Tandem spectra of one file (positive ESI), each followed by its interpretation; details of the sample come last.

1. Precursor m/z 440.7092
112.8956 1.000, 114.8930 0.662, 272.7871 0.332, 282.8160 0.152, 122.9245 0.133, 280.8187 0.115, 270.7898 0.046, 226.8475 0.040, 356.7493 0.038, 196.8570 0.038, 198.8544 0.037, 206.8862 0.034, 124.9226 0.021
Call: Reads as inorganic or metal-containing ion. Confidence 0.80. Energy setting: 30.

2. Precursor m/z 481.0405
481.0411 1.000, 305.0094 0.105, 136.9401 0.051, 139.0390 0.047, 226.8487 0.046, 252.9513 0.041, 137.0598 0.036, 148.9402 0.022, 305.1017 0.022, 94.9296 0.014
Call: Losses from the precursor: C6H8O6 to 305.0094. Low-mass fragments fit 139.0390 C7H7O3+, 137.0598 C8H9O2+. No confident formula. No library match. Energy setting: 30.

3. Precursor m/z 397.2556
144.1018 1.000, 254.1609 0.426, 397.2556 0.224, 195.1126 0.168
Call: Ion formula probably C18H33N6O4+. Confidence 0.68. Energy setting: 30.
Fragment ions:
397.2556: C18H33N6O4+ (precursor)
254.1609: C11H20N5O2+
195.1126: C10H15N2O2+
144.1018: C7H14NO2+

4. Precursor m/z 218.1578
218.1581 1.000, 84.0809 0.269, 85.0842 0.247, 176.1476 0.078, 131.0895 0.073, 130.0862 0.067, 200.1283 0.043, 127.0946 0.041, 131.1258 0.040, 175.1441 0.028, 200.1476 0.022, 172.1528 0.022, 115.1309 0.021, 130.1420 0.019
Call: The ion is C10H21N2O3+. The selected precursor is its M+1 isotope peak. Energy setting: 30.

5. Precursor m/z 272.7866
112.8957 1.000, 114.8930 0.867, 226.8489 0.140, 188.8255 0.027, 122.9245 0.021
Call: Reads as inorganic or metal-containing ion. Confidence 0.80. Energy setting: 30.

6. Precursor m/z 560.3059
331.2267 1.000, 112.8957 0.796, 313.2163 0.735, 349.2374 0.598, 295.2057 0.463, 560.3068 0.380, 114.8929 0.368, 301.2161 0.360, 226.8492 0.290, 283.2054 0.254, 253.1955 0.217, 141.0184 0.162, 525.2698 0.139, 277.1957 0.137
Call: Ion formula probably C27H46NO11+. Confidence 0.51. Energy setting: 30.
Fragment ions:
560.3068: C27H46NO11+ (precursor)
525.2698: C27H41O10+ (loss of H2O + NH3)
349.2374: C21H33O4+
331.2267: C21H31O3+
301.2161: C20H29O2+
295.2057: C21H27O+
283.2054: C20H27O+
277.1957: C21H25+
253.1955: C19H25+
141.0184: C6H5O4+

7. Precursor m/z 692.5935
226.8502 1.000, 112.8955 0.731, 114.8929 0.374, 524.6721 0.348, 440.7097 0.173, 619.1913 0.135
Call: Reads as inorganic or metal-containing ion. Confidence 0.80. Energy setting: 30.

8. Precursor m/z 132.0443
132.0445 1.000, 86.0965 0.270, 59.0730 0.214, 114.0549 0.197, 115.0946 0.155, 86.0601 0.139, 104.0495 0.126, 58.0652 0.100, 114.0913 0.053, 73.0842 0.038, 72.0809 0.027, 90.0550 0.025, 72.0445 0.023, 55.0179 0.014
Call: The ion is C8H6NO+. Another ion of the same compound would help confirm this. Energy setting: 30.

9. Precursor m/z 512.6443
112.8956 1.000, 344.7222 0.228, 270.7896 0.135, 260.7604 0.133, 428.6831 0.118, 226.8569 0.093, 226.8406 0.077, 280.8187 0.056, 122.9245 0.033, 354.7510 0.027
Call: Reads as inorganic or metal-containing ion. Confidence 0.80. Energy setting: 30.

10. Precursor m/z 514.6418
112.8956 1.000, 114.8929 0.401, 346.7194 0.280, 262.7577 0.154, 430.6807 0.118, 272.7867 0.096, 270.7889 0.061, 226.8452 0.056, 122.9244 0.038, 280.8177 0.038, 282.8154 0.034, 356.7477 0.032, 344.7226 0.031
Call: Reads as inorganic or metal-containing ion. Confidence 0.80. Energy setting: 30.

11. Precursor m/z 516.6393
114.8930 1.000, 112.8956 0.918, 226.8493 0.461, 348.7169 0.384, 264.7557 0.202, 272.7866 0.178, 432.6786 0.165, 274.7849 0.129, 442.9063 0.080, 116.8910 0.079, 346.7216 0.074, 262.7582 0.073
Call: Reads as inorganic or metal-containing ion. Confidence 0.80. Energy setting: 30.

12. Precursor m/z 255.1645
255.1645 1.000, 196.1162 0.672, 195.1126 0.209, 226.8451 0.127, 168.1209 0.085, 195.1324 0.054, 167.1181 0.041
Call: The ion is C11H20N5O2+. The selected precursor is its M+1 isotope peak. Energy setting: 30.

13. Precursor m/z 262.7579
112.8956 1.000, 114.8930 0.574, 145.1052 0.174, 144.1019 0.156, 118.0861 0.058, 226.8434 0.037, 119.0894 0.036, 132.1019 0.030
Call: No confident formula. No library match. Energy setting: 30.

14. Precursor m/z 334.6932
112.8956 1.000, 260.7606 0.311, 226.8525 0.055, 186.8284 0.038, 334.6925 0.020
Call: Reads as inorganic or metal-containing ion. Confidence 0.65. Energy setting: 30.

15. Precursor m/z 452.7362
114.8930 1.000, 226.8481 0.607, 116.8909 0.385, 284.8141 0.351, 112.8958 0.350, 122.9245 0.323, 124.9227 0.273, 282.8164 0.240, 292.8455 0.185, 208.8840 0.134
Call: Reads as inorganic or metal-containing ion. Confidence 0.80. Energy setting: 30.
